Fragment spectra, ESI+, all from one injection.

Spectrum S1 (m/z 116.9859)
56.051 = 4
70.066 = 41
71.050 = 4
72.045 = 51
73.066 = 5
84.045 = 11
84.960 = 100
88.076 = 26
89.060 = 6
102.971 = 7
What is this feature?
Precursor loses CH4O to 84.960. Formula: undetermined. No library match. Retention time: 9.1 min. CE 30.

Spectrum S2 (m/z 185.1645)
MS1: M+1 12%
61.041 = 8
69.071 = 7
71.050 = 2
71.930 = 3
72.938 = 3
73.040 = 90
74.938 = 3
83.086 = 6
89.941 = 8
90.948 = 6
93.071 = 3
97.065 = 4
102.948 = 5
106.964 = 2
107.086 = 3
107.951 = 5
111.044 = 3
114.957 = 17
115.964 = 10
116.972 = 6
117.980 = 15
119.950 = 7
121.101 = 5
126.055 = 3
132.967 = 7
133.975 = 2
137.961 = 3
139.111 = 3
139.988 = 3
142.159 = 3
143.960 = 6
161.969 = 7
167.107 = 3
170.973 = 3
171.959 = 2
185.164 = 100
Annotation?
Best ion formula, uncertain: C10H21N2O+. Retention time: 9.0 min. CE 30.

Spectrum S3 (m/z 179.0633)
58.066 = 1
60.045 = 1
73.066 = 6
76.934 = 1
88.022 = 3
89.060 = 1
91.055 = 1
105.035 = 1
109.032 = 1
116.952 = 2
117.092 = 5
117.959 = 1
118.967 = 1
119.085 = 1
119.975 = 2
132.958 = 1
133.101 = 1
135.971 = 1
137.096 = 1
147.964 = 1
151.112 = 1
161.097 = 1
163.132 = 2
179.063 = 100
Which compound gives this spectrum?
Low-mass fragments fit 117.092 C6H13O2+, 91.055 C7H7+. Commonly read as 91.055 (benzyl or tropylium), though other structures fit. Formula: undetermined. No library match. Retention time: 9.1 min. CE 30.

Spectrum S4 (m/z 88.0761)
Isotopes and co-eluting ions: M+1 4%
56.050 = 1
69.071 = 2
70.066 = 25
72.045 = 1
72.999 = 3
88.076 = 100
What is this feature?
Precursor loses H2O to 70.066. Formula: undetermined. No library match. Retention time: 9.1 min. CE 30.

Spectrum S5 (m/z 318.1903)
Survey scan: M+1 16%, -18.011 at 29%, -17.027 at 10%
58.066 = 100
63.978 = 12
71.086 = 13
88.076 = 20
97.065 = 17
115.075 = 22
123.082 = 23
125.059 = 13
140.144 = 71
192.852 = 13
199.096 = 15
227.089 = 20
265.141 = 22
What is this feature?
Best ion formula, uncertain: C15H28NO6+. Retention time: 9.0 min. CE 30.

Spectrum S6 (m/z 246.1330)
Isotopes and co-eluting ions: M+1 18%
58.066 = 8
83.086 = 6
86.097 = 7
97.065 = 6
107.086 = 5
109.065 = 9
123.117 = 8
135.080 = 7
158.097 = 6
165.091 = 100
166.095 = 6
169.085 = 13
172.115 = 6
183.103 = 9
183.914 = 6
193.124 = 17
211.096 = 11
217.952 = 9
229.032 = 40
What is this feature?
C11H20NO5+; most likely C11H16O5 as [M+NH4]+. No structure assigned. Retention time: 9.0 min. CE 30.

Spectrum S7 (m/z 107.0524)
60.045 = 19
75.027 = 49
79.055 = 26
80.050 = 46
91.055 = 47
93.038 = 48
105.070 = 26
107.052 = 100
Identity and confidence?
Precursor loses CH4O to 75.027. C4H11OS+; most likely C4H10OS as [M+H]+. No structure assigned. Retention time: 9.0 min. CE 30.

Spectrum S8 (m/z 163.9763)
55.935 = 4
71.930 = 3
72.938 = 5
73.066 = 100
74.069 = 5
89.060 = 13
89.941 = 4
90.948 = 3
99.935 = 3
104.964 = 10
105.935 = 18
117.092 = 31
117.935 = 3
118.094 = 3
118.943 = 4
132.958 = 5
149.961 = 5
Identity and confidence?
Reads as inorganic or metal-containing ion. Retention time: 9.0 min. CE 30.

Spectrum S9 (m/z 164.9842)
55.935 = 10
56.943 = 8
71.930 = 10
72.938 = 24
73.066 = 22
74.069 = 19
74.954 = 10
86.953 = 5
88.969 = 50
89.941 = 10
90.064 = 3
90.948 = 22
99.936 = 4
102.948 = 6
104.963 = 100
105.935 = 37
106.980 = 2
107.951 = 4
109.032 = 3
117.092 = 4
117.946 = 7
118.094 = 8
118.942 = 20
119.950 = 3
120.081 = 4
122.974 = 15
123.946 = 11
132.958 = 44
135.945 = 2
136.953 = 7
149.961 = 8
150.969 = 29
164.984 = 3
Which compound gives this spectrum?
Reads as inorganic or metal-containing ion. Retention time: 9.0 min. CE 30.

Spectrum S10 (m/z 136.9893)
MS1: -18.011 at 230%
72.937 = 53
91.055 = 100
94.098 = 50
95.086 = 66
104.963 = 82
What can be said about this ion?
Reads as iron adduct ion (FeC2H9O3+). A better scan would help confirm this. Retention time: 9.0 min. CE 30.

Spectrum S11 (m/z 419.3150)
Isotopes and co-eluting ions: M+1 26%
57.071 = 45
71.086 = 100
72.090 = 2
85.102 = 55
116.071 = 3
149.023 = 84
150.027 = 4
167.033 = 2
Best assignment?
Low-mass fragments fit 85.102 C6H13+, 71.086 C5H11+. Formula: undetermined. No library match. Retention time: 9.1 min. CE 30.

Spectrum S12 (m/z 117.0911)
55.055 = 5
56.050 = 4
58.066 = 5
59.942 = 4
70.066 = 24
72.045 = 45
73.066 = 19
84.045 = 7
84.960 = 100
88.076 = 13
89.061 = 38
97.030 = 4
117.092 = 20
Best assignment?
Precursor loses C2H4 to 89.061. Low-mass fragments fit 89.061 C4H9O2+, 88.076 C4H10NO+, 73.066 C4H9O+, 72.045 C3H6NO+, 70.066 C4H8N+. Commonly read as 89.061 (polyethylene glycol unit), 70.066 (proline immonium), though other structures fit. Formula: undetermined. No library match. Retention time: 9.0 min. CE 30.

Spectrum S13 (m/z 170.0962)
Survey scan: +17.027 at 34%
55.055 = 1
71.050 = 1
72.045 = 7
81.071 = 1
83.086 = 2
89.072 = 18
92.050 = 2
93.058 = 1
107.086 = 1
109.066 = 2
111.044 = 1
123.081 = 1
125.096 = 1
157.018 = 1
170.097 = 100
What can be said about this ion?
Precursor loses C6H6 to 92.050. The ion is C12H12N+. Retention time: 9.1 min. CE 30.

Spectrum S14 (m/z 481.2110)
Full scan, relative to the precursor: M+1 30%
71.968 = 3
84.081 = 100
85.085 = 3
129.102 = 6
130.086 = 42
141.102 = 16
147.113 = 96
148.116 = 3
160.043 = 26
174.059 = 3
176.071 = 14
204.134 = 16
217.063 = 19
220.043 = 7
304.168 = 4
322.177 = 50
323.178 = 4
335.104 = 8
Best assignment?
[M+H]+ of C22H32N4O6S; a weak lead is penicilloyl polylysine, CC1(C)SC(C(NC(=O)Cc2ccccc2)C(=O)NCCCCC(N)C(=O)O)NC1C(=O)O or something close to it. Retention time: 9.0 min. CE 30.
Chance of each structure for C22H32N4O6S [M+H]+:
  penicilloyl polylysine, CC1(C)SC(C(NC(=O)Cc2ccccc2)C(=O)NCCCCC(N)C(=O)O)NC1C(=O)O: 35%
  something else: 65%

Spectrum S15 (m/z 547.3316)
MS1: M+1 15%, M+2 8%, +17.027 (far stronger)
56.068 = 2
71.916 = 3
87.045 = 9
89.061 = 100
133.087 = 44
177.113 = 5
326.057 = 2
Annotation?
Likely dodecaethylene glycol, OCCOCCOCCOCCOCCOCCOCCOCCOCCOCCOCCOCCO (C24H50O13, [M+H]+). Retention time: 9.0 min. CE 30.
Chance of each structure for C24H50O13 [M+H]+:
  dodecaethylene glycol, OCCOCCOCCOCCOCCOCCOCCOCCOCCOCCOCCOCCO: 84%
  something else: 16%

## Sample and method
Organism or sample type: Homo sapiens
Acquired on: Agilent 6545 QTOF
Sample metadata: material: breast cancer cells; genotype: KDM2B knockdown (shKDM2B); extract: 80% methanol; strain: MDA-MB-231; chromatography: Reversed phase; Agilent InfityLab Poroshell 120 SB-C18 (100 x 2.1mm, 2.7um)
Study: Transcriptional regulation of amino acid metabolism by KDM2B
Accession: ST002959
